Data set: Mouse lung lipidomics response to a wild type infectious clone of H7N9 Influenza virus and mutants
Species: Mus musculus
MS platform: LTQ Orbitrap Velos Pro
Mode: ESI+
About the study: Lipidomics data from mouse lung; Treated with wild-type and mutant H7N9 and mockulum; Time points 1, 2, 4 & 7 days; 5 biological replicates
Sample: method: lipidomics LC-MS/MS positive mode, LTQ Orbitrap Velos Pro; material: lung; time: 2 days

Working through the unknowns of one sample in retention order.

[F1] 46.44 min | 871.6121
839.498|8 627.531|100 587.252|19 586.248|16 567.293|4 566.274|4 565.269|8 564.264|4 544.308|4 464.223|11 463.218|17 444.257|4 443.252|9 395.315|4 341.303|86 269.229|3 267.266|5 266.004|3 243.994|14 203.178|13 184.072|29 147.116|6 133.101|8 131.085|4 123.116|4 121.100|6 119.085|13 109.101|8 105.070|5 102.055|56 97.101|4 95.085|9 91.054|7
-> Fragments with one fitting formula: 147.116 C11H15+, 133.101 C10H13+, 121.100 C9H13+, 119.085 C9H11+, 109.101 C8H13+, 102.055 C4H8NO2+, 95.085 C7H11+, 91.054 C7H7+. Formula: undetermined. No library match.

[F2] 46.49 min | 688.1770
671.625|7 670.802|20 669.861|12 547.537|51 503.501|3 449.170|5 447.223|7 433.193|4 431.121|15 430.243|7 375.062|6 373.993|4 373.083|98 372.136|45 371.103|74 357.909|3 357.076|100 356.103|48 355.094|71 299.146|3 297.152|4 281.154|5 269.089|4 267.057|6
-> Reads as siloxane background ion. A better scan would help confirm this.

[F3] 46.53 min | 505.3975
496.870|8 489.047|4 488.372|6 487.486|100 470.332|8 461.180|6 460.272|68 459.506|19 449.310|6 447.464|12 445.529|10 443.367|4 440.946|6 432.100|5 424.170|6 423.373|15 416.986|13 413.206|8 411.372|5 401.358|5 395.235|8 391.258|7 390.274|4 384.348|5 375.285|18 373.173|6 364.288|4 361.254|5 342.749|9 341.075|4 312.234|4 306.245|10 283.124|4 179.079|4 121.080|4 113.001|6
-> Best ion formula, uncertain: C30H53N2O4+. A better scan would help confirm this. Much of the strong signal is not assigned to this ion.

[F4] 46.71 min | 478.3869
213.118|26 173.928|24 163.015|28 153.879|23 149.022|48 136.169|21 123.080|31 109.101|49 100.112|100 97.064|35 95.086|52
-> Best ion formula, uncertain: C29H52NO4+.
Annotated peaks: 95.086 = C7H11+ | 97.064 = C6H9O+ | 109.101 = C8H13+ | 123.080 = C8H11O+ | 149.022 = C8H5O3+

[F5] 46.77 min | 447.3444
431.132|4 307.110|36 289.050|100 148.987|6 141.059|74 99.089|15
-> Best ion formula, uncertain: C28H47O4+. A better scan would help confirm this. Much of the strong signal is not assigned to this ion.

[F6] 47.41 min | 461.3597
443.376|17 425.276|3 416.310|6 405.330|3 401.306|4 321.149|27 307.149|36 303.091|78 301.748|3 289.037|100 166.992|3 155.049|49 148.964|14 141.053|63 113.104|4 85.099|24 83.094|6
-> Best ion formula, uncertain: C29H49O4+. A better scan would help confirm this. Much of the strong signal is not assigned to this ion.

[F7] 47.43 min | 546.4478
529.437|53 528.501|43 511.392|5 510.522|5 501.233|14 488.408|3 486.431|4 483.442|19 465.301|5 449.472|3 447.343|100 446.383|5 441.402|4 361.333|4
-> Best ion formula, uncertain: C34H60NO4+.
Annotated peaks: 447.343 = C28H47O4+ (loss of C6H13N) | 483.442 = C33H57NO+• | 486.431 = C32H56NO2+ (loss of C2H4O2)

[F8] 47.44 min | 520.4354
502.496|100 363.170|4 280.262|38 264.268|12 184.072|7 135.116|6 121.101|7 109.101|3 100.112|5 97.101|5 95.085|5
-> Fragments with one fitting formula: 135.116 C10H15+, 121.101 C9H13+, 100.112 C6H14N+, 95.085 C7H11+. Formula: undetermined. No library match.

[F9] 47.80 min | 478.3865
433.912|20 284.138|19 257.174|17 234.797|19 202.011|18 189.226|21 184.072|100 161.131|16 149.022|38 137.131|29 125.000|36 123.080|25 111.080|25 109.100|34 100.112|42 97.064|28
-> Fragments with one fitting formula: 109.100 C8H13+, 100.112 C6H14N+. Formula: undetermined. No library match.

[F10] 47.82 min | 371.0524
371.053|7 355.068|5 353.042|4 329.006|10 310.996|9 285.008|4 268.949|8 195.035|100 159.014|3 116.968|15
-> Reads as metal adduct ion. A better scan would help confirm this.

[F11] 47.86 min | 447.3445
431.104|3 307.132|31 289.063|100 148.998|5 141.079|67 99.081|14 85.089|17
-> Best ion formula, uncertain: C28H47O4+. Much of the strong signal is not assigned to this ion.

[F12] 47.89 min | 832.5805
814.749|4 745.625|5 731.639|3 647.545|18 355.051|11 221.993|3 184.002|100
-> Likely the lipid PC 40:7 (C48H82NO8P, [M+H]+).

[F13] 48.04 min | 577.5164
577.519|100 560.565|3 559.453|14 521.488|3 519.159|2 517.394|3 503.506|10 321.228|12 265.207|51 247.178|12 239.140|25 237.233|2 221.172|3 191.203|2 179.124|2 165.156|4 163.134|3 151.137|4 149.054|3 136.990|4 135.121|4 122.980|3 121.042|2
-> Ion formula C37H69O4+; adduct and structure open. A better scan would help confirm this. Much of the strong signal is not assigned to this ion.

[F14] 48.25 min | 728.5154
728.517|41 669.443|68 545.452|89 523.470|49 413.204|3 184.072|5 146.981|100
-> Ion C38H76NNaO8P+, likely [M+Na]+ of C38H76NO8P; structure open. Class: Glycerophospholipids.
Annotated peaks: 146.981 = C2H5NaO4P+ | 669.443 = C35H67NaO8P+ (loss of C3H9N) | 728.517 = C38H76NNaO8P+ precursor

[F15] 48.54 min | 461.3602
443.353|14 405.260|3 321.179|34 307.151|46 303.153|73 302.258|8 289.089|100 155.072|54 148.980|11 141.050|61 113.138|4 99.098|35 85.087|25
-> Best ion formula, uncertain: C29H49O4+. A better scan would help confirm this. Much of the strong signal is not assigned to this ion.

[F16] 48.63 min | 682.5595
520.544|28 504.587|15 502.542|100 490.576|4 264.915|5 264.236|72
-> Reads as inorganic or metal-containing ion.
